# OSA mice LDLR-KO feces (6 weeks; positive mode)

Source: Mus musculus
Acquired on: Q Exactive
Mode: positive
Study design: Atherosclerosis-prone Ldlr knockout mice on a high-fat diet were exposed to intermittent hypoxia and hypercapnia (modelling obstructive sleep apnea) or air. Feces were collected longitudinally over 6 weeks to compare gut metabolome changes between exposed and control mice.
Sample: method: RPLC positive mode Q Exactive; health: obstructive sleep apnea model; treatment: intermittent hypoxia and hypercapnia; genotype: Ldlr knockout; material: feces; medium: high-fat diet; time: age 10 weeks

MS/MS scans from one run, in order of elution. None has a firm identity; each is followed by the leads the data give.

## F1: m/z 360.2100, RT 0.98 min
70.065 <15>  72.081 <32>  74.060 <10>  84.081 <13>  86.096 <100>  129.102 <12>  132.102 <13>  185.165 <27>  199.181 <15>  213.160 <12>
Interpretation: Tentatively Leu-Val-Glu, CC(C)CC(N)C(=O)NC(C(=O)NC(CCC(=O)O)C(=O)O)C(C)C or a related isomer (C16H29N3O6, [M+H]+). Likely class: Polypeptides.
Peak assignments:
- 213.160 = C11H21N2O2+ loss of C5H9NO4
- 199.181 = C11H23N2O+ loss of C5H7NO5
- 185.165 = C10H21N2O+ loss of C6H9NO5
- 132.102 = C6H14NO2+
- 129.102 = C6H13N2O+
- 86.096 = C5H12N+
- 84.081 = C5H10N+
- 74.060 = C3H8NO+
- 72.081 = C4H10N+
- 70.065 = C4H8N+
Candidates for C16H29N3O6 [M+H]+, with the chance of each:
- Leu-Val-Glu, CC(C)CC(N)C(=O)NC(C(=O)NC(CCC(=O)O)C(=O)O)C(C)C: 8%
- Val-Leu-Glu, CC(C)CC(NC(=O)C(N)C(C)C)C(=O)NC(CCC(=O)O)C(=O)O: 6%
- other: 86%

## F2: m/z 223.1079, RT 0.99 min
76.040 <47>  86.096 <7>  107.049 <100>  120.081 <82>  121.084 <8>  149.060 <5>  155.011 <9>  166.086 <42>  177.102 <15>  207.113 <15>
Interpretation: [M+H]+ of C11H14N2O3; probably Glycyl-phenylalanine, NCC(=O)NC(Cc1ccccc1)C(=O)O or a near isomer. Likely class: Carboxylic acids and derivatives.
Peak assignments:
- 177.102 = C10H13N2O+ loss of CH2O2
- 166.086 = C9H12NO2+ loss of C2H3NO
- 149.060 = C9H9O2+ loss of C2H6N2O
- 120.081 = C8H10N+ loss of C3H5NO3
- 107.049 = C7H7O+ loss of C4H8N2O2
- 86.096 = C5H12N+ loss of C6H3NO3
- 76.040 = C2H6NO2+ loss of C9H9NO
Candidates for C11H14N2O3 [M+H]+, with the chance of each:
- Glycyl-phenylalanine, NCC(=O)NC(Cc1ccccc1)C(=O)O: 80%
- other: 20%

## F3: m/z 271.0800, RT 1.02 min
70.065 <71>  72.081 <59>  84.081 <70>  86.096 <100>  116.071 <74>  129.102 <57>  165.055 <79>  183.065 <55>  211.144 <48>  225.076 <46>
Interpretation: Tentative formulas, best first: C6H16N4O6P+ (82% of fragment height). Mass differences fit CH2O2 to 225.076. Small ions: 116.071 C5H10NO2+, 84.081 C5H10N+, 70.065 C4H8N+. Commonly read as 84.081 (lysine or pipecolate immonium), 70.065 (proline immonium), though other structures fit.

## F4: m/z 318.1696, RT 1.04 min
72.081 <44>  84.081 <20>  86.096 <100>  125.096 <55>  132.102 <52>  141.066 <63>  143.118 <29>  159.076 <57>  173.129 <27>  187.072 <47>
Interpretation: Small ions: 86.096 C5H12N+, 84.081 C5H10N+, 72.081 C4H10N+. Commonly read as 86.096 (leucine or isoleucine immonium), 84.081 (lysine or pipecolate immonium), though other structures fit.

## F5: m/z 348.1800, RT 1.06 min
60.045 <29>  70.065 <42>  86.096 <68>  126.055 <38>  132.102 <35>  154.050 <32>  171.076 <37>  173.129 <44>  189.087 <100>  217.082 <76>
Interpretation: Small ions: 86.096 C5H12N+, 70.065 C4H8N+, 60.045 C2H6NO+. Commonly read as 86.096 (leucine or isoleucine immonium), 70.065 (proline immonium), though other structures fit.

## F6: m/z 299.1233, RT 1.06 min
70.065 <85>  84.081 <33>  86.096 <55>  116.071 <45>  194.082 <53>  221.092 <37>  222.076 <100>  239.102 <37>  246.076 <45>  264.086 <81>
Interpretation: Tentative composition C13H19N2O6+.
Peak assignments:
- 264.086 = C13H14NO5+ loss of H2O + NH3
- 246.076 = C13H12NO4+ loss of 2 H2O + NH3
- 239.102 = C11H15N2O4+ loss of C2H4O2
- 222.076 = C11H12NO4+ loss of C2H7NO2
- 221.092 = C11H13N2O3+ loss of C2H6O3
- 194.082 = C10H12NO3+ loss of C3H7NO3
- 116.071 = C5H10NO2+ loss of C8H9NO4
- 86.096 = C5H12N+
- 84.081 = C5H10N+
- 70.065 = C4H8N+
Candidates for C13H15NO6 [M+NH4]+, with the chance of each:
- O=C(O)CCc1cc(O)c2n(c1=O)C(C(=O)O)CCC2: 16%
- other: 84%

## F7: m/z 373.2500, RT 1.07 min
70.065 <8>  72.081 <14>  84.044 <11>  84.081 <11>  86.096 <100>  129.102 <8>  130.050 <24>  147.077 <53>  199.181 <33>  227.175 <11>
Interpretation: Tentative formulas, best first: C22H33N2O3+ (87% of fragment height). Small ions: 130.050 C5H8NO3+, 86.096 C5H12N+, 84.081 C5H10N+, 84.044 C4H6NO+, 72.081 C4H10N+, 70.065 C4H8N+. Commonly read as 86.096 (leucine or isoleucine immonium), though other structures fit.

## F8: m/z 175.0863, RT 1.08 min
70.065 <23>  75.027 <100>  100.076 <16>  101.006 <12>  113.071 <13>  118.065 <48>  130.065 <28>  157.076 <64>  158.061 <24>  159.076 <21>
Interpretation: Tentative composition C10H11N2O+.
Peak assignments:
- 158.061 = C10H8NO+ loss of NH3
- 157.076 = C10H9N2+ loss of H2O
- 130.065 = C9H8N+ loss of CH3NO
- 118.065 = C8H8N+ loss of C2H3NO
- 70.065 = C4H8N+ loss of C6H3NO

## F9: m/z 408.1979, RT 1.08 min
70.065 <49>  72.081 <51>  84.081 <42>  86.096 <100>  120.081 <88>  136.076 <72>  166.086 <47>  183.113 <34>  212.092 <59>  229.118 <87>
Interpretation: Tentative composition C16H30N3O9+.
Peak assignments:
- 229.118 = C10H17N2O4+ loss of C6H13NO5
- 212.092 = C10H14NO4+ loss of C6H16N2O5
- 183.113 = C9H15N2O2+
- 166.086 = C9H12NO2+
- 136.076 = C8H10NO+
- 120.081 = C8H10N+
- 86.096 = C5H12N+
- 84.081 = C5H10N+
- 72.081 = C4H10N+
- 70.065 = C4H8N+

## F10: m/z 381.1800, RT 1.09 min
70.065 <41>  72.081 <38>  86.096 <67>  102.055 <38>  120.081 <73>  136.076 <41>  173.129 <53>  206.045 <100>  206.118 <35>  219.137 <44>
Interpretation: Tentative formulas, best first: C22H25N2O4+ (95% of fragment height). Small ions: 120.081 C8H10N+, 102.055 C4H8NO2+, 86.096 C5H12N+, 72.081 C4H10N+, 70.065 C4H8N+. Commonly read as 120.081 (phenylalanine immonium), 86.096 (leucine or isoleucine immonium), 70.065 (proline immonium), though other structures fit.

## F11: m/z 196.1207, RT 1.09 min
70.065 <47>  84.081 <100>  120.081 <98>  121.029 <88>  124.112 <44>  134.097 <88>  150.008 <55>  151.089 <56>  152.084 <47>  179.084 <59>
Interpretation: Small ions: 134.097 C9H12N+, 124.112 C8H14N+, 120.081 C8H10N+. Commonly read as 120.081 (phenylalanine immonium), though other structures fit.

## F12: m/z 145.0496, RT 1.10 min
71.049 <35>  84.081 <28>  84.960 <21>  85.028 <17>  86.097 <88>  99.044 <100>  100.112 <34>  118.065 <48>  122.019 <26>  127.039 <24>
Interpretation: Mass differences fit H2O to 127.039, CH2O2 to 99.044, C2H4O2 to 85.028, C2H2O3 to 71.049. Small ions: 85.028 C4H5O2+.

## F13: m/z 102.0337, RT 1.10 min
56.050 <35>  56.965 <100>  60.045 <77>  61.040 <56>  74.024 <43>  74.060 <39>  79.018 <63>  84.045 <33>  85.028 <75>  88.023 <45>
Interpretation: Not annotated.

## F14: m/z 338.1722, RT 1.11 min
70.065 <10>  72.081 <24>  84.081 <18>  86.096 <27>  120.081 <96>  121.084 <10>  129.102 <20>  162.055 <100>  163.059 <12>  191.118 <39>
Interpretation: Tentatively Thr-Ala-Phe, CC(NC(=O)C(N)C(C)O)C(=O)NC(Cc1ccccc1)C(=O)O or a related isomer (C16H23N3O5, [M+H]+).
Peak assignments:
- 191.118 = C11H15N2O+ loss of C5H9NO4
- 162.055 = C9H8NO2+ loss of C7H16N2O3
- 129.102 = C6H13N2O+
- 120.081 = C8H10N+
- 86.096 = C5H12N+
- 84.081 = C5H10N+
- 72.081 = C4H10N+
- 70.065 = C4H8N+

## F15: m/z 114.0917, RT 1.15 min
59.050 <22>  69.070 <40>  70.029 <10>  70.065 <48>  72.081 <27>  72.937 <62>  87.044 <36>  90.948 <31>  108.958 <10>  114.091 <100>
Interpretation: Ion C6H12NO+, likely [M+H]+ of C6H11NO; structure open.
Peak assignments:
- 114.091 = C6H12NO+ precursor
- 72.081 = C4H10N+ loss of C2H2O
- 70.065 = C4H8N+ loss of C2H4O
- 70.029 = C3H4NO+ loss of C3H8
- 69.070 = C5H9+ loss of CH3NO
- 59.050 = C3H7O+ loss of C3H5N
Candidates, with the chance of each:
- Caprolactam, OC1=NCCCCC1 as [M+H]+: 26%
- Aminocaproic acid, NCCCCCC(=O)O as [M+H-H2O]+: 4%
- other: 70%

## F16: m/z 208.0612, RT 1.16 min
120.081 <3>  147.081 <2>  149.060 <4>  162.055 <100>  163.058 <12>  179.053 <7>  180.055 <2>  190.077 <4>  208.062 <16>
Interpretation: Ion C10H10NO4+, likely [M+H]+ of C10H9NO4; structure open.
Peak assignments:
- 208.062 = C10H10NO4+ precursor
- 162.055 = C9H8NO2+ loss of CH2O2

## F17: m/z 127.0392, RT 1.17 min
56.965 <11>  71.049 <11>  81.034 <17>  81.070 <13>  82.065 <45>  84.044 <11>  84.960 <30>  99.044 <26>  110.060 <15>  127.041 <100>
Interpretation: Mass differences fit CO to 99.044, CH2O2 to 81.034.

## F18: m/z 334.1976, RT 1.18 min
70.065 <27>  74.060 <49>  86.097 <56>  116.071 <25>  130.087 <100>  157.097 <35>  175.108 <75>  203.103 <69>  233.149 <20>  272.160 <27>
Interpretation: Ion C14H28N3O6+, likely [M+H]+ of C14H27N3O6; structure open. A better scan would help confirm this.
Peak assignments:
- 272.160 = C12H22N3O4+ loss of C2H6O2
- 233.149 = C10H21N2O4+ loss of C4H7NO2
- 203.103 = C8H15N2O4+ loss of C6H13NO2
- 175.108 = C7H15N2O3+ loss of C7H13NO3
- 157.097 = C7H13N2O2+ loss of C7H15NO4
- 130.087 = C6H12NO2+
- 116.071 = C5H10NO2+
- 86.097 = C5H12N+
- 74.060 = C3H8NO+
- 70.065 = C4H8N+
Candidates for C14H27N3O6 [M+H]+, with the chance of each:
- Thr-Thr-Leu, CC(C)CC(NC(=O)C(NC(=O)C(N)C(C)O)C(C)O)C(=O)O: 15%
- Thr-Thr-Ile, CCC(C)C(NC(=O)C(NC(=O)C(N)C(C)O)C(C)O)C(=O)O: 5%
- other: 80%

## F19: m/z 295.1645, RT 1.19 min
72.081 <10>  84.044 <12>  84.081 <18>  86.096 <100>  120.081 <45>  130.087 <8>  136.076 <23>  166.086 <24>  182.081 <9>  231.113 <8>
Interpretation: [M+H]+ of C15H22N2O4; probably H-Tyr-Leu-OH, CC(C)CC(NC(=O)C(N)Cc1ccc(O)cc1)C(=O)O or a near isomer. Likely class: Carboxylic acids and derivatives.
Peak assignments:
- 231.113 = C13H15N2O2+ loss of C2H8O2
- 182.081 = C9H12NO3+ loss of C6H11NO
- 166.086 = C9H12NO2+ loss of C6H11NO2
- 136.076 = C8H10NO+ loss of C7H13NO3
- 130.087 = C6H12NO2+ loss of C9H11NO2
- 120.081 = C8H10N+ loss of C7H13NO4
- 86.096 = C5H12N+
- 84.081 = C5H10N+
- 84.044 = C4H6NO+
- 72.081 = C4H10N+

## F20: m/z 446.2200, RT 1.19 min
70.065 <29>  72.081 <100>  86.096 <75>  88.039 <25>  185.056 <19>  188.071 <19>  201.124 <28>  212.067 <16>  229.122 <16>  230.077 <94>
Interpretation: Small ions: 88.039 C3H6NO2+, 86.096 C5H12N+, 72.081 C4H10N+, 70.065 C4H8N+. Commonly read as 86.096 (leucine or isoleucine immonium), 70.065 (proline immonium), though other structures fit.

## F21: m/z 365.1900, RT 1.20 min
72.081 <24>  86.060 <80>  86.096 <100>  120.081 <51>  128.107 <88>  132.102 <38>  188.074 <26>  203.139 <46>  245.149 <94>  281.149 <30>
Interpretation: Ion C15H29N2O8+, likely [M+H]+ of C15H28N2O8; structure open. Likely class: Carboxylic acids and derivatives. A better scan would help confirm this.
Peak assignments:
- 281.149 = C14H21N2O4+ loss of CH8O4
- 245.149 = C11H21N2O4+ loss of C4H8O4
- 203.139 = C9H19N2O3+ loss of C6H10O5
- 132.102 = C6H14NO2+
- 128.107 = C7H14NO+
- 120.081 = C8H10N+
- 86.096 = C5H12N+
- 86.060 = C4H8NO+
- 72.081 = C4H10N+

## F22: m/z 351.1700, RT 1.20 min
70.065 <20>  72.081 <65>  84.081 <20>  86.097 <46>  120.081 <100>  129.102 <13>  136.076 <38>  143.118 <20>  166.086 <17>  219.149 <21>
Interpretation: Tentative formulas, best first: C21H23N2O3+ (93% of fragment height). Top candidate: [M+H]+ of C21H22N2O3. Under C21H23N2O3+: assigned ions: 219.149 C13H19N2O+, 166.086 C9H12NO2+, 143.118 C7H15N2O+, 136.076 C8H10NO+, 129.102 C6H13N2O+, 120.081 C8H10N+, 86.097 C5H12N+, 84.081 C5H10N+, 72.081 C4H10N+, 70.065 C4H8N+.

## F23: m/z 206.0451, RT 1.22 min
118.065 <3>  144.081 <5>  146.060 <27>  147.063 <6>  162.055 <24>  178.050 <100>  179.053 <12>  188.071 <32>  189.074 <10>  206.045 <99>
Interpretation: Likely xanthurenic acid, O=C(O)c1cc(O)c2cccc(O)c2n1 (C10H7NO4, [M+H]+).
Peak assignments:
- 206.045 = C10H8NO4+ precursor
- 178.050 = C9H8NO3+ loss of CO
- 162.055 = C9H8NO2+ loss of CO2
Candidates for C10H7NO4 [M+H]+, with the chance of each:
- xanthurenic acid, O=C(O)c1cc(O)c2cccc(O)c2n1: 75%
- other: 25%

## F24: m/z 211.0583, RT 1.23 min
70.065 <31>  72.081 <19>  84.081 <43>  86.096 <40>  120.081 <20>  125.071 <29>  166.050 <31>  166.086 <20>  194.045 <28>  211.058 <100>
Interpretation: Unassigned.

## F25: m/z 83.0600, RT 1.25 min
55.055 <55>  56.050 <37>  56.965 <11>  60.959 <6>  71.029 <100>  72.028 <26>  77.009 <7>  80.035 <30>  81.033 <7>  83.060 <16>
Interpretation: Ion C4H7N2+, likely [M+H]+ of C4H6N2; structure open. Some main peaks are unassigned, so the spectrum may be mixed.

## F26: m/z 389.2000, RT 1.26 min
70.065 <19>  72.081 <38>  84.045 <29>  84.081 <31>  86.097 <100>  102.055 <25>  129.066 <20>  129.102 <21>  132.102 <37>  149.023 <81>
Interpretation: Ion C16H29N4O7+, likely [M+H]+ of C16H28N4O7; structure open.
Peak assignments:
- 149.023 = C8H5O3+
- 132.102 = C6H14NO2+
- 129.102 = C6H13N2O+
- 129.066 = C5H9N2O2+
- 102.055 = C4H8NO2+
- 86.097 = C5H12N+
- 84.081 = C5H10N+
- 84.045 = C4H6NO+
- 72.081 = C4H10N+
- 70.065 = C4H8N+

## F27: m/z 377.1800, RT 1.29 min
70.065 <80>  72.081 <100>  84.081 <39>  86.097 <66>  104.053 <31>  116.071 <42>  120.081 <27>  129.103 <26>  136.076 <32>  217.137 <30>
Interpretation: Small ions: 120.081 C8H10N+, 116.071 C5H10NO2+, 86.097 C5H12N+, 84.081 C5H10N+, 72.081 C4H10N+, 70.065 C4H8N+. Commonly read as 120.081 (phenylalanine immonium), 86.097 (leucine or isoleucine immonium), 84.081 (lysine or pipecolate immonium), though other structures fit.

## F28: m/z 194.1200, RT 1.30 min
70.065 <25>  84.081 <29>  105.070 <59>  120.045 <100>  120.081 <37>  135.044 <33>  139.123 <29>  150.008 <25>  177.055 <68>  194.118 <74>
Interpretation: No confident match or formula.

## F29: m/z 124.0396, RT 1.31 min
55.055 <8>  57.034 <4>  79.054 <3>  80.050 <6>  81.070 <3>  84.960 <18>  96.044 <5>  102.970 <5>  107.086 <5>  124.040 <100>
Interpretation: Tentative composition C6H6NO2+.

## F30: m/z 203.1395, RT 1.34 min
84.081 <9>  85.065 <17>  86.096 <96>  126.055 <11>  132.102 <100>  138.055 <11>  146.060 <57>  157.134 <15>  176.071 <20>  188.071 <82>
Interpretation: Ion C9H19N2O3+, likely [M+H]+ of C9H18N2O3; structure open. Likely class: Carboxylic acids and derivatives.
Peak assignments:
- 157.134 = C8H17N2O+ loss of CH2O2
- 132.102 = C6H14NO2+ loss of C3H5NO
- 126.055 = C6H8NO2+ loss of C3H11NO
- 86.096 = C5H12N+ loss of C4H7NO3
- 85.065 = C5H9O+ loss of C4H10N2O2
- 84.081 = C5H10N+ loss of C4H9NO3

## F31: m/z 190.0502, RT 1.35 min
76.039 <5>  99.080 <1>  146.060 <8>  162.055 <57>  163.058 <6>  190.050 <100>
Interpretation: Tentatively Kynurenic acid, O=C(O)c1cc(=O)c2ccccc2[nH]1 or a related isomer (C10H7NO3, [M+H]+).
Peak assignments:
- 190.050 = C10H8NO3+ precursor
- 162.055 = C9H8NO2+ loss of CO
- 146.060 = C9H8NO+ loss of CO2
Candidates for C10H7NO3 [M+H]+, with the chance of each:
- Kynurenic acid, O=C(O)c1cc(=O)c2ccccc2[nH]1: 44%
- other: 56%

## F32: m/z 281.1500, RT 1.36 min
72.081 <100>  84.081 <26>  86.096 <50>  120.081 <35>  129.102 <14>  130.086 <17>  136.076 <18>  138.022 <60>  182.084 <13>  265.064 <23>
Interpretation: [M+H]+ of C14H20N2O4; probably Val-Tyr, CC(C)C(N)C(=O)NC(Cc1ccc(O)cc1)C(=O)O or a near isomer. Likely class: Carboxylic acids and derivatives.
Peak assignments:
- 136.076 = C8H10NO+ loss of C6H11NO3
- 130.086 = C6H12NO2+ loss of C8H9NO2
- 129.102 = C6H13N2O+ loss of C8H8O3
- 120.081 = C8H10N+ loss of C6H11NO4
- 86.096 = C5H12N+ loss of C9H9NO4
- 84.081 = C5H10N+ loss of C9H11NO4
- 72.081 = C4H10N+
Candidates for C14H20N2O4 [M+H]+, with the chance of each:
- Val-Tyr, CC(C)C(N)C(=O)NC(Cc1ccc(O)cc1)C(=O)O: 42%
- other: 58%

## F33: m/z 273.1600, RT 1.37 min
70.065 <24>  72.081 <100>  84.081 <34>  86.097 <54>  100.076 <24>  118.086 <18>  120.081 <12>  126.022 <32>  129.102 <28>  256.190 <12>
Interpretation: Tentative formulas, best first: C16H21N2O2+ (89% of fragment height). Small ions: 120.081 C8H10N+, 86.097 C5H12N+, 84.081 C5H10N+, 72.081 C4H10N+, 70.065 C4H8N+. Commonly read as 86.097 (leucine or isoleucine immonium), 84.081 (lysine or pipecolate immonium), 70.065 (proline immonium), though other structures fit.

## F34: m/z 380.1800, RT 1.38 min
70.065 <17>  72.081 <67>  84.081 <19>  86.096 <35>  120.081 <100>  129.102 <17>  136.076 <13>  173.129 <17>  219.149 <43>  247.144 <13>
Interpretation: [M+H]+ of C18H25N3O6; probably Val-Phe-Asp, CC(C)C(N)C(=O)NC(Cc1ccccc1)C(=O)NC(CC(=O)O)C(=O)O or a near isomer.
Peak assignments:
- 247.144 = C14H19N2O2+ loss of C4H7NO4
- 219.149 = C13H19N2O+ loss of C5H7NO5
- 173.129 = C8H17N2O2+
- 136.076 = C8H10NO+
- 129.102 = C6H13N2O+
- 120.081 = C8H10N+
- 86.096 = C5H12N+
- 84.081 = C5H10N+
- 72.081 = C4H10N+
- 70.065 = C4H8N+
Candidates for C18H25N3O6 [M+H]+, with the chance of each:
- Val-Phe-Asp, CC(C)C(N)C(=O)NC(Cc1ccccc1)C(=O)NC(CC(=O)O)C(=O)O: 70%
- other: 30%
